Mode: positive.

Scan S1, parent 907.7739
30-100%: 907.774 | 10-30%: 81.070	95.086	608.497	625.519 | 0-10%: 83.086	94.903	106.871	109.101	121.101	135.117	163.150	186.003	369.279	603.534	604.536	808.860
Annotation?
C57H104NaO6+; most likely C57H104O6 as [M+Na]+. No structure assigned. (p = 0.90). tR 20.9 min.
Assigned peaks: 81.070 C6H9+; 83.086 C6H11+; 95.086 C7H11+; 109.101 C8H13+; 121.101 C9H13+; 135.117 C10H15+; 907.774 C57H104NaO6+ (precursor)

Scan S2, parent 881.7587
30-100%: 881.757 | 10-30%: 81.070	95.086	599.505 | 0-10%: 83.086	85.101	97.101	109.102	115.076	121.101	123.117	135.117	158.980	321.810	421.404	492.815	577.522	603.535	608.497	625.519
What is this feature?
C55H102NaO6+; most likely C55H102O6 as [M+Na]+. No structure assigned. This scan alone may not settle the call. (p = 0.85). tR 21.0 min.
Assigned peaks: 81.070 C6H9+; 83.086 C6H11+; 85.101 C6H13+; 95.086 C7H11+; 97.101 C7H13+; 109.102 C8H13+; 115.076 C6H11O2+; 121.101 C9H13+; 123.117 C9H15+; 135.117 C10H15+; 577.522 C37H69O4+; 625.519 C39H70NaO4+; 881.757 C55H102NaO6+ (precursor)

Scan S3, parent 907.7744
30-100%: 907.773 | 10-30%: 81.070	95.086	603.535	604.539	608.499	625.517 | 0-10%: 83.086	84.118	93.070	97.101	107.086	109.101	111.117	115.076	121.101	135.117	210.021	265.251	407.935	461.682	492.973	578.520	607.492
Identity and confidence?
Best ion formula, uncertain: C57H104NaO6+. Likely class: Glycerolipids. (p = 0.69). tR 21.1 min.
Assigned peaks: 81.070 C6H9+; 83.086 C6H11+; 93.070 C7H9+; 95.086 C7H11+; 97.101 C7H13+; 107.086 C8H11+; 109.101 C8H13+; 111.117 C8H15+; 115.076 C6H11O2+; 121.101 C9H13+; 135.117 C10H15+; 265.251 C16H34NaO+; 907.773 C57H104NaO6+ (precursor)

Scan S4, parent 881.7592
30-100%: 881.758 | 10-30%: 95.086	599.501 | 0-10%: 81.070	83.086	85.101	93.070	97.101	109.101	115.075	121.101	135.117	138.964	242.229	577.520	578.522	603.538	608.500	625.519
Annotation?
C55H102NaO6+; most likely C55H102O6 as [M+Na]+. No structure assigned. This scan alone may not settle the call. (p = 0.83). tR 21.2 min.
Assigned peaks: 81.070 C6H9+; 83.086 C6H11+; 85.101 C6H13+; 93.070 C7H9+; 95.086 C7H11+; 97.101 C7H13+; 109.101 C8H13+; 115.075 C6H11O2+; 121.101 C9H13+; 135.117 C10H15+; 138.964 C3NaO5+; 603.538 C39H71O4+; 625.519 C39H70NaO4+; 881.758 C55H102NaO6+ (precursor)

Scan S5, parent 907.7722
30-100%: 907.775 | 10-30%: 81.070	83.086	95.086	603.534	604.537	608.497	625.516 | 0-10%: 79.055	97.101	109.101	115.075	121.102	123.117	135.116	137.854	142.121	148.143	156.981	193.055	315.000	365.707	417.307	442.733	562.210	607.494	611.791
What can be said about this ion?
C57H104NaO6+; most likely C57H104O6 as [M+Na]+. No structure assigned. (p = 0.90). tR 21.2 min.
Assigned peaks: 79.055 C6H7+; 81.070 C6H9+; 83.086 C6H11+; 95.086 C7H11+; 97.101 C7H13+; 109.101 C8H13+; 115.075 C6H11O2+; 121.102 C9H13+; 123.117 C9H15+; 135.116 C10H15+; 907.775 C57H104NaO6+ (precursor)

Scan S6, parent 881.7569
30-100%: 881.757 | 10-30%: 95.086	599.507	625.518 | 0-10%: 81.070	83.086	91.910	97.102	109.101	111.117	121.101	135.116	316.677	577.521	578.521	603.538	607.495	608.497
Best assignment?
Small ions: 135.116 C10H15+, 121.101 C9H13+, 111.117 C8H15+, 109.101 C8H13+, 97.102 C7H13+, 95.086 C7H11+, 83.086 C6H11+, 81.070 C6H9+. tR 21.2 min.

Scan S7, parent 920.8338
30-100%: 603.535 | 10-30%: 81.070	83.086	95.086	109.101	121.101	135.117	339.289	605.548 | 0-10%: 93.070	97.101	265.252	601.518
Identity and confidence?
C57H110NO7+; most likely C57H106O7 as [M+NH4]+. No structure assigned. This scan alone may not settle the call. (p = 0.72). tR 21.2 min.
Assigned peaks: 81.070 C6H9+; 83.086 C6H11+; 93.070 C7H9+; 95.086 C7H11+; 97.101 C7H13+; 109.101 C8H13+; 121.101 C9H13+; 135.117 C10H15+; 265.252 C18H33O+; 339.289 C21H39O3+; 603.535 C39H71O4+; 605.548 C39H73O4+

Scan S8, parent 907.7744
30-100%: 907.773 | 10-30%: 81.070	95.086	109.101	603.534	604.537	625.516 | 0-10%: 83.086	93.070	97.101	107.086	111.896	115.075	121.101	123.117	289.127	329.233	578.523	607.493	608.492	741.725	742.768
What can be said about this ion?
C57H104NaO6+; most likely C57H104O6 as [M+Na]+. No structure assigned. Likely class: Glycerolipids. (p = 0.93). tR 21.3 min.
Assigned peaks: 81.070 C6H9+; 83.086 C6H11+; 93.070 C7H9+; 95.086 C7H11+; 97.101 C7H13+; 107.086 C8H11+; 109.101 C8H13+; 115.075 C6H11O2+; 121.101 C9H13+; 123.117 C9H15+; 329.233 C18H33O5+; 625.516 C39H70NaO4+; 907.773 C57H104NaO6+ (precursor)

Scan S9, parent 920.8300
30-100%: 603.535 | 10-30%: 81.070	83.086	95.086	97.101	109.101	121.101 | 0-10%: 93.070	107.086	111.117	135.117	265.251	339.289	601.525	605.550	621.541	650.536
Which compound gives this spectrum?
C57H110NO7+; most likely C57H106O7 as [M+NH4]+. No structure assigned. (p = 0.80). tR 21.3 min.
Assigned peaks: 81.070 C6H9+; 83.086 C6H11+; 93.070 C7H9+; 95.086 C7H11+; 97.101 C7H13+; 107.086 C8H11+; 109.101 C8H13+; 111.117 C8H15+; 121.101 C9H13+; 135.117 C10H15+; 339.289 C21H39O3+; 603.535 C39H71O4+; 605.550 C39H73O4+; 650.536 C39H72NO6+

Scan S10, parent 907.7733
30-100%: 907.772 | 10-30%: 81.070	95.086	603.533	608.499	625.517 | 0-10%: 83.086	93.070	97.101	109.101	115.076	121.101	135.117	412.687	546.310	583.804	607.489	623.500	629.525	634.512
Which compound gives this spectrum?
Best ion formula, uncertain: C57H104NaO6+. (p = 0.69). tR 21.4 min.
Assigned peaks: 81.070 C6H9+; 83.086 C6H11+; 93.070 C7H9+; 95.086 C7H11+; 97.101 C7H13+; 109.101 C8H13+; 115.076 C6H11O2+; 121.101 C9H13+; 135.117 C10H15+; 607.489 C35H68NaO6+; 623.500 C39H68NaO4+; 907.772 C57H104NaO6+ (precursor)

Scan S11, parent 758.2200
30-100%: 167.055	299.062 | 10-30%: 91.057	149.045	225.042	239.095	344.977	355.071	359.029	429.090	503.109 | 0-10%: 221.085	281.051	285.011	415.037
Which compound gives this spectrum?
Likely siloxane background ion. (p = 0.95). tR 21.4 min.

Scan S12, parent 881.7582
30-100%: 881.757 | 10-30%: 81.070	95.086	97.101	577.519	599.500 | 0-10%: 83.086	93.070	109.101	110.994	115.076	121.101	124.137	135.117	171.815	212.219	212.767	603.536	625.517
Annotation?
Best ion formula, uncertain: C53H102NO8+. The selected precursor is its M+1 isotope peak. (p = 0.68). tR 21.5 min.

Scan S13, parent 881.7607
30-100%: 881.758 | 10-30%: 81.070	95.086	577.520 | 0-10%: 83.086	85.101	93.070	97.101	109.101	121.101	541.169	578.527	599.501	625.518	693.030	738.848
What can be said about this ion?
Best ion formula, uncertain: C53H102NO8+. The selected precursor is its M+1 isotope peak. (p = 0.70). tR 21.5 min.

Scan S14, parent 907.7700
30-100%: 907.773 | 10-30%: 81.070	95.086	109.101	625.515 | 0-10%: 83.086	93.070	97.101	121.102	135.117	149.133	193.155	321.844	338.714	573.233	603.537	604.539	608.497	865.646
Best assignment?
Best ion formula, uncertain: C57H104NaO6+. (p = 0.69). tR 21.5 min.
Assigned peaks: 81.070 C6H9+; 83.086 C6H11+; 93.070 C7H9+; 95.086 C7H11+; 97.101 C7H13+; 109.101 C8H13+; 121.102 C9H13+; 135.117 C10H15+; 149.133 C11H17+; 625.515 C39H70NaO4+; 907.773 C57H104NaO6+ (precursor)

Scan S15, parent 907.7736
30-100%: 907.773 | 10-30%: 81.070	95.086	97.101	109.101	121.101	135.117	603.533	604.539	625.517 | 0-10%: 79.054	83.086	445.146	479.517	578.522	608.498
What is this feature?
Best ion formula, uncertain: C57H104NaO6+. tR 21.5 min.
Assigned peaks: 79.054 C6H7+; 81.070 C6H9+; 83.086 C6H11+; 95.086 C7H11+; 97.101 C7H13+; 109.101 C8H13+; 121.101 C9H13+; 135.117 C10H15+; 479.517 C33H67O+; 907.773 C57H104NaO6+ (precursor)

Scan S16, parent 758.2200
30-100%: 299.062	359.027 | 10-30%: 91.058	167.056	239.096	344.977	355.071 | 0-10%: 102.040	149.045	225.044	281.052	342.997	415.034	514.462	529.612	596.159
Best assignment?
Likely siloxane background ion. (p = 0.95). tR 21.5 min.

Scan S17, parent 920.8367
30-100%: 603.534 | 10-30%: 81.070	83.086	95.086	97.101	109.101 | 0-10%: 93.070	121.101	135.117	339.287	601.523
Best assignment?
Small ions: 135.117 C10H15+, 121.101 C9H13+, 109.101 C8H13+, 97.101 C7H13+, 95.086 C7H11+, 93.070 C7H9+, 83.086 C6H11+, 81.070 C6H9+. tR 21.6 min.

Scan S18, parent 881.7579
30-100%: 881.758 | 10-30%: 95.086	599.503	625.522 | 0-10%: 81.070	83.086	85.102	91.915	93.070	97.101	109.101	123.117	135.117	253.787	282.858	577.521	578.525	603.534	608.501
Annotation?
C55H102NaO6+; most likely C55H102O6 as [M+Na]+. No structure assigned. This scan alone may not settle the call. (p = 0.84). tR 21.6 min.
Assigned peaks: 81.070 C6H9+; 83.086 C6H11+; 85.102 C6H13+; 93.070 C7H9+; 95.086 C7H11+; 97.101 C7H13+; 109.101 C8H13+; 123.117 C9H15+; 135.117 C10H15+; 577.521 C37H69O4+; 881.758 C55H102NaO6+ (precursor)

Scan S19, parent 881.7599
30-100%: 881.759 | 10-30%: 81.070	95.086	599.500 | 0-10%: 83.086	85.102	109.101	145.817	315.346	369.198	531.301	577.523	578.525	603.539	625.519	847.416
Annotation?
C55H102NaO6+; most likely C55H102O6 as [M+Na]+. No structure assigned. This scan alone may not settle the call. (p = 0.84). tR 21.7 min.
Assigned peaks: 81.070 C6H9+; 83.086 C6H11+; 85.102 C6H13+; 95.086 C7H11+; 109.101 C8H13+; 577.523 C37H69O4+; 599.500 C37H68NaO4+; 625.519 C39H70NaO4+; 881.759 C55H102NaO6+ (precursor)

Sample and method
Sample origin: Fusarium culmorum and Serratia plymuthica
Acquired on: Q-Exactive
Preparation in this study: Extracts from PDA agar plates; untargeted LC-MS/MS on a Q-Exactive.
Treatment: co-culture interaction zone
Medium: PDA agar
Project: Fusarium - Serratia Interaction
Keywords: Fusarium, Serratia, Microbial Interaction, Non-targted Metabolomics
Accession: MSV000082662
